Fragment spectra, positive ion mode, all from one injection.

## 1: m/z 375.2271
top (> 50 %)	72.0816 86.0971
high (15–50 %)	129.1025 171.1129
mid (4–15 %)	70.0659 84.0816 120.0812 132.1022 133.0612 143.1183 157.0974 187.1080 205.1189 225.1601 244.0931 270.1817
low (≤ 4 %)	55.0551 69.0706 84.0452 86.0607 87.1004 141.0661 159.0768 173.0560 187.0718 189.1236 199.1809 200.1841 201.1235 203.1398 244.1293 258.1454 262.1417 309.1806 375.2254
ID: Fragments with one fitting formula: 171.1129 C8H15N2O2+, 157.0974 C7H13N2O2+, 143.1183 C7H15N2O+, 132.1022 C6H14NO2+, 129.1025 C6H13N2O+, 86.0971 C5H12N+. Commonly read as 86.0971 (leucine or isoleucine immonium), though other structures fit. No confident formula. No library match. Eluted at 79 s.

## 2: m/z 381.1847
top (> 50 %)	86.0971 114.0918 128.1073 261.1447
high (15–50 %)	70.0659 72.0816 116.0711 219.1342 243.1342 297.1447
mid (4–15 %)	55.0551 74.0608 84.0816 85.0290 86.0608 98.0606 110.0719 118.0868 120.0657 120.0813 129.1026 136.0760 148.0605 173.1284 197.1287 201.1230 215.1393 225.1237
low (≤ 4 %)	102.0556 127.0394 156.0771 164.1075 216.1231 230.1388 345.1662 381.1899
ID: Fragments with one fitting formula: 173.1284 C8H17N2O2+, 136.0760 C8H10NO+, 129.1026 C6H13N2O+, 128.1073 C7H14NO+, 118.0868 C5H12NO2+, 116.0711 C5H10NO2+, 114.0918 C6H12NO+, 110.0719 C5H8N3+, 98.0606 C5H8NO+, 86.0971 C5H12N+, 85.0290 C4H5O2+. Commonly read as 86.0971 (leucine or isoleucine immonium), though other structures fit. No confident formula. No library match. Eluted at 70 s.

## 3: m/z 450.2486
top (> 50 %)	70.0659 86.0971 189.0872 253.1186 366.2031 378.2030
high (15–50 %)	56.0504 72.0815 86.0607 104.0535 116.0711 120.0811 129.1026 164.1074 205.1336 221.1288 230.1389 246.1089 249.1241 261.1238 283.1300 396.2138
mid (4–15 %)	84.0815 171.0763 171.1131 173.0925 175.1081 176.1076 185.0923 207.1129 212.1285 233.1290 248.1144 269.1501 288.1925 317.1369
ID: Likely magnesium adduct ion: MgC18H39N4O5Cl+. Estimated probability 0.74. Eluted at 84 s.

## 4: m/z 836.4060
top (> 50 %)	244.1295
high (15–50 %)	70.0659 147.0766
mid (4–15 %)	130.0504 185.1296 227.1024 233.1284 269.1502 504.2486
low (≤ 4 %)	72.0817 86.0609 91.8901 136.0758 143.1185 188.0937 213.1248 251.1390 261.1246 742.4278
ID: Fragments with one fitting formula: 147.0766 C5H11N2O3+, 130.0504 C5H8NO3+. No confident formula. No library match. Eluted at 261 s.

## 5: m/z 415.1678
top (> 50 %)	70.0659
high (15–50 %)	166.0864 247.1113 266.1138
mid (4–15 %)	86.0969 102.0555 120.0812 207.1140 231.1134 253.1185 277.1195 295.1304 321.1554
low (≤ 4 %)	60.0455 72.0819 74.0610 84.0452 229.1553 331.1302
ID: Fragments with one fitting formula: 120.0812 C8H10N+, 102.0555 C4H8NO2+, 86.0969 C5H12N+. No confident formula. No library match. Eluted at 166 s.

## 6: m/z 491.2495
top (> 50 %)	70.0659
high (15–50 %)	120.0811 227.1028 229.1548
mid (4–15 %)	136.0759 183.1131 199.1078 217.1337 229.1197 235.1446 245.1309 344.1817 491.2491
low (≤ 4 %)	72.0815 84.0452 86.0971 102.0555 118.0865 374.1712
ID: Likely formula C24H34N4O7 ([M+H]+, ion C24H35N4O7+). Class: Polypeptides. This scan alone may not settle the call. Estimated probability 0.89. Eluted at 275 s.
Peak assignments: 491.2491 = precursor | 344.1817 = C15H26N3O6+ | 235.1446 = C13H19N2O2+ | 229.1548 = C11H21N2O3+ | 229.1197 = C10H17N2O4+ | 227.1028 = C10H15N2O4+ | 217.1337 = C13H17N2O+ | 199.1078 = C9H15N2O3+ | 183.1131 = C9H15N2O2+ | 136.0759 = C8H10NO+ | 120.0811 = C8H10N+ | 70.0659 = C4H8N+
Candidates for C24H34N4O7 [M+H]+, with the chance of each: CC(C)C(NC(=O)C(CCC(=O)O)NC(=O)C1CCCN1C(=O)C(N)Cc1ccccc1)C(=O)O (in silico) (0.18) | not listed (0.82)

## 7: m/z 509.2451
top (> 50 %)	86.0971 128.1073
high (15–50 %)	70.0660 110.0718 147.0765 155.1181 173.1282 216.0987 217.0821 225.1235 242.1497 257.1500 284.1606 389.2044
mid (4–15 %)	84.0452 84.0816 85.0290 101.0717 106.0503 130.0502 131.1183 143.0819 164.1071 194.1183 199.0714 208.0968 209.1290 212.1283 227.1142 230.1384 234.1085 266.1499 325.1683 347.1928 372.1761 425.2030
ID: Likely formula C20H36N4O11 ([M+H]+, ion C20H37N4O11+). Estimated probability 0.77. Eluted at 74 s.
Peak assignments: 389.2044 = C16H29N4O7+ | 347.1928 = C14H27N4O6+ | 284.1606 = C13H22N3O4+ | 266.1499 = C13H20N3O3+ | 257.1500 = C12H21N2O4+ | 242.1497 = C11H20N3O3+ | 234.1085 = C8H16N3O5+ | 230.1384 = C11H20NO4+ | 227.1142 = C9H15N4O3+ | 225.1235 = C11H17N2O3+ | 217.0821 = C8H13N2O5+ | 216.0987 = C8H14N3O4+ | 212.1283 = C11H18NO3+ | 209.1290 = C11H17N2O2+ | 208.0968 = C11H14NO3+ | 199.0714 = C8H11N2O4+ | 194.1183 = C11H16NO2+ | 173.1282 = C8H17N2O2+ | 164.1071 = C10H14NO+ | 155.1181 = C8H15N2O+ | 147.0765 = C5H11N2O3+ | 143.0819 = C6H11N2O2+ | 131.1183 = C6H15N2O+ | 130.0502 = C5H8NO3+ | 128.1073 = C7H14NO+ | 110.0718 = C5H8N3+ | 106.0503 = C3H8NO3+ | 101.0717 = C4H9N2O+ | 86.0971 = C5H12N+ | 85.0290 = C4H5O2+ | 84.0816 = C5H10N+ | 84.0452 = C4H6NO+ | 70.0660 = C4H8N+

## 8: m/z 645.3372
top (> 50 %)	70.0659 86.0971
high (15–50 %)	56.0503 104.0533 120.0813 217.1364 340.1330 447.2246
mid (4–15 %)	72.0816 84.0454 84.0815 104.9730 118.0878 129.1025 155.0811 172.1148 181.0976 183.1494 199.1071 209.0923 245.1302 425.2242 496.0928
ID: Fragments with one fitting formula: 129.1025 C6H13N2O+, 120.0813 C8H10N+. Commonly read as 120.0813 (phenylalanine immonium), though other structures fit. No confident formula. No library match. Eluted at 284 s.

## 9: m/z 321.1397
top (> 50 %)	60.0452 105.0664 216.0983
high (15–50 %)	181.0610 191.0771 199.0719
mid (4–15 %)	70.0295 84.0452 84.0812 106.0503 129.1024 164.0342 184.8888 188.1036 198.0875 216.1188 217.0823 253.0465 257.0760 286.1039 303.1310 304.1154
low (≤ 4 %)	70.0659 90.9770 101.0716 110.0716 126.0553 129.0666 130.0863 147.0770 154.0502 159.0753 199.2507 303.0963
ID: Tentatively Ser-Gln-Ser, NC(=O)CCC(NC(=O)C(N)CO)C(=O)NC(CO)C(=O)O or a related isomer (C11H20N4O7, [M+H]+). Estimated probability 0.51. Eluted at 36 s.
Peak assignments: 304.1154 = C11H18N3O7+ (loss of NH3) | 303.1310 = C11H19N4O6+ (loss of H2O) | 286.1039 = C11H16N3O6+ (loss of H2O + NH3) | 217.0823 = C8H13N2O5+ | 216.0983 = C8H14N3O4+ | 199.0719 = C8H11N2O4+ | 198.0875 = C8H12N3O3+ | 191.0771 = C5H11N4O4+ | 188.1036 = C7H14N3O3+ | 181.0610 = C8H9N2O3+ | 164.0342 = C8H6NO3+ | 129.1024 = C6H13N2O+ | 106.0503 = C3H8NO3+ | 105.0664 = C3H9N2O2+ | 84.0812 = C5H10N+ | 84.0452 = C4H6NO+ | 70.0295 = C3H4NO+ | 60.0452 = C2H6NO+
Candidates for C11H20N4O7 [M+H]+, with the chance of each: Ser-Gln-Ser, NC(=O)CCC(NC(=O)C(N)CO)C(=O)NC(CO)C(=O)O (0.41) | not listed (0.59)

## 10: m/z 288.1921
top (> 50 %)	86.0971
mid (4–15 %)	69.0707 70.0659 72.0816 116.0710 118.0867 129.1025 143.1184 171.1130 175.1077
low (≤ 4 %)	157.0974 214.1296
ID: Tentatively Ile-Gly-Val, CCC(C)C(N)C(=O)NCC(=O)NC(C(=O)O)C(C)C or a related isomer (C13H25N3O4, [M+H]+). Class: Polypeptides. Estimated probability 0.57. Eluted at 188 s.
Peak assignments: 175.1077 = C7H15N2O3+ | 171.1130 = C8H15N2O2+ | 143.1184 = C7H15N2O+ | 129.1025 = C6H13N2O+ | 118.0867 = C5H12NO2+ | 116.0710 = C5H10NO2+ | 86.0971 = C5H12N+ | 72.0816 = C4H10N+ | 70.0659 = C4H8N+ | 69.0707 = C5H9+
Candidates for C13H25N3O4 [M+H]+, with the chance of each: Ile-Gly-Val, CCC(C)C(N)C(=O)NCC(=O)NC(C(=O)O)C(C)C (0.57) | Leu-Gly-Val, CC(C)CC(N)C(=O)NCC(=O)NC(C(=O)O)C(C)C (0.06) | not listed (0.37)

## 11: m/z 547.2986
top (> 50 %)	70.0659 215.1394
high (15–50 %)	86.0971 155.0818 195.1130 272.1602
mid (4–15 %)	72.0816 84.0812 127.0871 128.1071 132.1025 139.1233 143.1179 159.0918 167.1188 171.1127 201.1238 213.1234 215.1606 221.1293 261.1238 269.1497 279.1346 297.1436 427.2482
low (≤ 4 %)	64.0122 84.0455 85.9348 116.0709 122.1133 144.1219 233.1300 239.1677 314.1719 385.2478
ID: Fragments with one fitting formula: 167.1188 C9H15N2O+, 155.0818 C7H11N2O2+, 143.1179 C7H15N2O+, 139.1233 C8H15N2+, 128.1071 C7H14NO+, 127.0871 C6H11N2O+, 86.0971 C5H12N+, 84.0812 C5H10N+. Commonly read as 86.0971 (leucine or isoleucine immonium), though other structures fit. No confident formula. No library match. Eluted at 262 s.

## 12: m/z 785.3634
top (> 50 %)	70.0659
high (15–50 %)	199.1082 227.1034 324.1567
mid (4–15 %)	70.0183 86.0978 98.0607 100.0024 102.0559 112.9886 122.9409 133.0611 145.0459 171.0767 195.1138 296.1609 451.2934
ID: Fragments with one fitting formula: 171.0767 C7H11N2O3+, 98.0607 C5H8NO+. No confident formula. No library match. Eluted at 189 s.

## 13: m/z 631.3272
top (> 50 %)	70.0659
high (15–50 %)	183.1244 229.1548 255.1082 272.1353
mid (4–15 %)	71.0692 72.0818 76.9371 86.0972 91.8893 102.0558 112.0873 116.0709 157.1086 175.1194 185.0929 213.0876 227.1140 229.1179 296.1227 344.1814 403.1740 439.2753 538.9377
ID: Fragments with one fitting formula: 157.1086 C6H13N4O+, 116.0709 C5H10NO2+, 112.0873 C5H10N3+. No confident formula. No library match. Eluted at 97 s.

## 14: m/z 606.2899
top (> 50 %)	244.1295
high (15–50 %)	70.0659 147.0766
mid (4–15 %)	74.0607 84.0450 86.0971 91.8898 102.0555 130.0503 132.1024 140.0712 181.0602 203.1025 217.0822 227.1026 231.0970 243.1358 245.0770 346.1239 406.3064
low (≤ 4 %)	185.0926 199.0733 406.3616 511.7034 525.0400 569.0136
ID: Fragments with one fitting formula: 147.0766 C5H11N2O3+, 130.0503 C5H8NO3+, 102.0555 C4H8NO2+, 86.0971 C5H12N+. No confident formula. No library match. Eluted at 113 s.

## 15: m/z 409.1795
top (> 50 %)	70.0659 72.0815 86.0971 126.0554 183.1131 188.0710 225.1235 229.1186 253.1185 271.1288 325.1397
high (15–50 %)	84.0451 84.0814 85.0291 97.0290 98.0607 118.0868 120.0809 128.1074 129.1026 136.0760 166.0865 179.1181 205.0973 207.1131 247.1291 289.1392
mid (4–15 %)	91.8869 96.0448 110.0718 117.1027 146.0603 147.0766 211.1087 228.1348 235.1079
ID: Best ion formula, uncertain: C19H26N3O7+. The selected precursor is its M+1 isotope peak. Estimated probability 0.59. Eluted at 82 s.

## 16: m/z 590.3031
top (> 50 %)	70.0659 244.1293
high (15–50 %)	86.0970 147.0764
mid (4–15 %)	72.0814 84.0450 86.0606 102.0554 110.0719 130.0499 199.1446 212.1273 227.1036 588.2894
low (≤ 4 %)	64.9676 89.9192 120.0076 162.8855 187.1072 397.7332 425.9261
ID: Likely formula C25H43N5O11 ([M+H]+, ion C25H44N5O11+). Estimated probability 0.72. Eluted at 191 s.
Peak assignments: 244.1293 = C10H18N3O4+ | 227.1036 = C10H15N2O4+ | 199.1446 = C10H19N2O2+ | 147.0764 = C5H11N2O3+ | 130.0499 = C5H8NO3+ | 110.0719 = C5H8N3+ | 102.0554 = C4H8NO2+ | 86.0970 = C5H12N+ | 86.0606 = C4H8NO+ | 84.0450 = C4H6NO+ | 72.0814 = C4H10N+ | 70.0659 = C4H8N+

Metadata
Acquired on: Q Exactive
Sample metadata: time: 0 h; treatment: chemical mixture added; extract: methanol-water 1:1; run type: medium control; method: C18 reverse phase, positive ESI, Q Exactive
Project: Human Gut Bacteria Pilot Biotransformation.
